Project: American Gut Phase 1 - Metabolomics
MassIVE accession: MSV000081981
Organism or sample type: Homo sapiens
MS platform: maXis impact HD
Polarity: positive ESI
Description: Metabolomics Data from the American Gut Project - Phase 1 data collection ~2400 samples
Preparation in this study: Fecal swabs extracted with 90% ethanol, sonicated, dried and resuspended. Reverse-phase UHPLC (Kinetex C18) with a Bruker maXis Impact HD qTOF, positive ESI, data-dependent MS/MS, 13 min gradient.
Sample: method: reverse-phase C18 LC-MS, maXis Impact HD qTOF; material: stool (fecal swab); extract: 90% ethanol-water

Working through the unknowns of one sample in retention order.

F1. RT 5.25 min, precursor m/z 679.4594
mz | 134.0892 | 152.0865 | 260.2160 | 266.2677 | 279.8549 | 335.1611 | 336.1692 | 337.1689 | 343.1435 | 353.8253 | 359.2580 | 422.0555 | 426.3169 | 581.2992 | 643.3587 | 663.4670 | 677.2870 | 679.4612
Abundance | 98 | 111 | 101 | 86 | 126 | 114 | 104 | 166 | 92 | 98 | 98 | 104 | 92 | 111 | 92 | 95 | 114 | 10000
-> Ion formula probably C33H68NaO12+. This ion alone may not settle the call.

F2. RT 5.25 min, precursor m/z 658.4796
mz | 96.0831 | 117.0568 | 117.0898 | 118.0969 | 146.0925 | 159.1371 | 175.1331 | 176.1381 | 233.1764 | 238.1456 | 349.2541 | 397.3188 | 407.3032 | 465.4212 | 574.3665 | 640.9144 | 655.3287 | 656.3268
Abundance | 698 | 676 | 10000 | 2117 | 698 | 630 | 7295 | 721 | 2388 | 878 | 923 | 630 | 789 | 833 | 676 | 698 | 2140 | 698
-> Fragments with one fitting formula: 118.0969 C4H12N3O+. Formula: undetermined. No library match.

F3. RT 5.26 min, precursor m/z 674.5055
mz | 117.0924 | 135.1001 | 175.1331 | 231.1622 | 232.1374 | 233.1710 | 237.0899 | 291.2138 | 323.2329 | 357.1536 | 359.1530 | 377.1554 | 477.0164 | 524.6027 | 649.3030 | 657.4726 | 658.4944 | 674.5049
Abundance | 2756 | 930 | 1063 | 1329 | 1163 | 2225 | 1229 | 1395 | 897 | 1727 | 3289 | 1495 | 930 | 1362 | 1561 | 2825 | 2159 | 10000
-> Ion formula probably C33H72NO12+. A better scan would help confirm this.

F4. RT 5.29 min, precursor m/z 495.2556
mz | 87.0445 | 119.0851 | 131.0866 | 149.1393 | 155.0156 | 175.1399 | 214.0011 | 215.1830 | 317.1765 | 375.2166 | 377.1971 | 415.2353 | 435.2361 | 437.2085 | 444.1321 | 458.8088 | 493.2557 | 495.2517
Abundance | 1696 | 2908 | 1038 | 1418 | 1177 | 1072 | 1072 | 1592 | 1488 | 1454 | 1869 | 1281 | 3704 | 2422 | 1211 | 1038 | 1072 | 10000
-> Ion formula probably C24H40NaO9+. A better scan would help confirm this.

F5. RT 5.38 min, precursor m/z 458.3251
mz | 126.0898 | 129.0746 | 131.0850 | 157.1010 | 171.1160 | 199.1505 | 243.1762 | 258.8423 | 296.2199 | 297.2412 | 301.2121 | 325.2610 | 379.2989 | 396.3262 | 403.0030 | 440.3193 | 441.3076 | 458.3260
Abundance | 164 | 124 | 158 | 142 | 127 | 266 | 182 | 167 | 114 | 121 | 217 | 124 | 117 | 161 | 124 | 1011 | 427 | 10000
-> Ion formula probably C28H44NO4+. A better scan would help confirm this.

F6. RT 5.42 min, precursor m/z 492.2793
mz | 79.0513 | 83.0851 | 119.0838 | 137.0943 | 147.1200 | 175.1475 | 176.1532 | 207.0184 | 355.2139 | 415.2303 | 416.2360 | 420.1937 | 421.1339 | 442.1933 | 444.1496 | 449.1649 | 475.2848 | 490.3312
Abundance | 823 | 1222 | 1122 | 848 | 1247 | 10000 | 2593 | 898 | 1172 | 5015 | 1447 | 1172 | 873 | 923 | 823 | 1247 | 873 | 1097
annotation | - | C6H11+ | - | - | - | C13H19+ | - | - | C22H29NO3+• | C21H35O8+ loss of C2H7NO2 | - | - | - | - | - | - | - | -
-> Ion C23H42NO10+, likely [M+NH4]+ of C23H38O10; structure open. A better scan would help confirm this.

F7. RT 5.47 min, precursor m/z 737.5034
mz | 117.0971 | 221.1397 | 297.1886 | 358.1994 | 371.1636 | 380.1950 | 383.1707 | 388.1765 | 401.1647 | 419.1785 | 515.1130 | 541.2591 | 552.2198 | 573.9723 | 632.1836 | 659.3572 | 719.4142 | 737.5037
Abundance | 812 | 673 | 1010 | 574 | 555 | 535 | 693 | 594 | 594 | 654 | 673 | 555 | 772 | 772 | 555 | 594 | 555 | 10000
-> Ion formula probably C36H74NaO13+. This ion alone may not settle the call.

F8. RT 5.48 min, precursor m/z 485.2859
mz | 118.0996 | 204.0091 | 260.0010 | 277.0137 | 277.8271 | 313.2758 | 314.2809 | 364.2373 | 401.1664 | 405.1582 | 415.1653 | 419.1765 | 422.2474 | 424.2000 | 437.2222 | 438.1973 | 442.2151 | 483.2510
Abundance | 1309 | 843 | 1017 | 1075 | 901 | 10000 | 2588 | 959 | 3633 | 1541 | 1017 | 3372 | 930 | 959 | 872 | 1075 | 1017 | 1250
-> Ion formula probably C22H46O9P+.

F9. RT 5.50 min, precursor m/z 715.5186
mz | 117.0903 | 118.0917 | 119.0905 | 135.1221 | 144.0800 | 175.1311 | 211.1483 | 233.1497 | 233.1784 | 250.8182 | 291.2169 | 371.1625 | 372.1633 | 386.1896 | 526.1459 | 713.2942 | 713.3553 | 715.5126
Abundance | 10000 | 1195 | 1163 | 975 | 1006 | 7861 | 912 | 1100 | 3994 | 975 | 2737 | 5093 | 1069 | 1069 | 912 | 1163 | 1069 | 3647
annotation | C6H13O2+ | - | - | - | - | C9H19O3+ | C16H19+ | - | - | - | C15H31O5+ | - | - | C19H30O8+• | - | - | - | C36H75O13+ precursor
-> Likely PPG (12), CC(O)COC(C)COC(C)COC(C)COC(C)COC(C)COC(C)COC(C)COC(C)COC(C)COC(C)COC(C)CO (C36H74O13, [M+H]+). Likely class: Organooxygen compounds.
Possible structures for C36H74O13 [M+H]+ (probability): PPG (12), CC(O)COC(C)COC(C)COC(C)COC(C)COC(C)COC(C)COC(C)COC(C)COC(C)COC(C)COC(C)CO: 79%; not listed: 21%

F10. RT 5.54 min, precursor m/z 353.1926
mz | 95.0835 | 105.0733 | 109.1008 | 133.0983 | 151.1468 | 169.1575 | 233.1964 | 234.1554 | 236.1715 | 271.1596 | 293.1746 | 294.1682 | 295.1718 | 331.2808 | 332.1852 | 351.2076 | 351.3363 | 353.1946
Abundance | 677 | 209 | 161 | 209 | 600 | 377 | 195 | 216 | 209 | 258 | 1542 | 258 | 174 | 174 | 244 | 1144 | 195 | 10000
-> Fragments with one fitting formula: 151.1468 C11H19+, 109.1008 C8H13+. Formula: undetermined. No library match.

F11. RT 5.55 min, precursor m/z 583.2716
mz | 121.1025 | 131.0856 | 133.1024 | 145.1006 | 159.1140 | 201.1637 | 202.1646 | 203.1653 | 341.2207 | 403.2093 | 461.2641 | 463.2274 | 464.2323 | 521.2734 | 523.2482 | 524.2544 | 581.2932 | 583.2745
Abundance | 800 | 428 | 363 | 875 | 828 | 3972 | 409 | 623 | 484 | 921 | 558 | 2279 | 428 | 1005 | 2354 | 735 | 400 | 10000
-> Mass differences fit C2H4O2 to 523.2482. Fragments with one fitting formula: 145.1006 C11H13+, 131.0856 C10H11+. Formula: undetermined. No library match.

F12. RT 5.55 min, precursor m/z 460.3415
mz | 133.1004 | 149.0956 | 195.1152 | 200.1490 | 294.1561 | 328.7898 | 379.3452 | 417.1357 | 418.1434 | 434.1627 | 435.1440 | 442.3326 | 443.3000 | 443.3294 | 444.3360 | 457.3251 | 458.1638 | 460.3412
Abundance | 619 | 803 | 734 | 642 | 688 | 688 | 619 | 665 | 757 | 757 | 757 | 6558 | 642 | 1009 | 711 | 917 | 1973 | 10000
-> Ion formula probably C28H46NO4+.

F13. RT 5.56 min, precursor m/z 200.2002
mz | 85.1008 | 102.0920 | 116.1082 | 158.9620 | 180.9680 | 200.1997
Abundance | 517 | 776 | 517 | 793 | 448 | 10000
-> Composition C12H26NO+; not identified further.

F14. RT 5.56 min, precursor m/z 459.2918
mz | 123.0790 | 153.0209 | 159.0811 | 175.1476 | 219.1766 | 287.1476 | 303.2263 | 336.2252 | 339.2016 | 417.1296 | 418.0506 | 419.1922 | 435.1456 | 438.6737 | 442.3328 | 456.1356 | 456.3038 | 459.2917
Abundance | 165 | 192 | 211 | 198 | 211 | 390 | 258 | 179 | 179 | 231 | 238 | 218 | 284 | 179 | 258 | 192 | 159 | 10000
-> Composition C22H44NaO8+; not identified further. This ion alone may not settle the call.

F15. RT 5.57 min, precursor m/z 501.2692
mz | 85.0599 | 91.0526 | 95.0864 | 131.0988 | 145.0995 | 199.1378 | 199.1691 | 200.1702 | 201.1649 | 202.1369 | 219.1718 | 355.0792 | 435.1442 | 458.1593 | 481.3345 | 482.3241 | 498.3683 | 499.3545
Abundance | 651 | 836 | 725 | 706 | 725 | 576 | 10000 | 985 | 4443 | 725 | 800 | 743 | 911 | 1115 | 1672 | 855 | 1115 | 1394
annotation | - | - | - | - | C11H13+ | - | C12H23O2+ | - | - | - | - | - | - | - | - | - | - | -
-> Ion formula probably C25H41O10+.
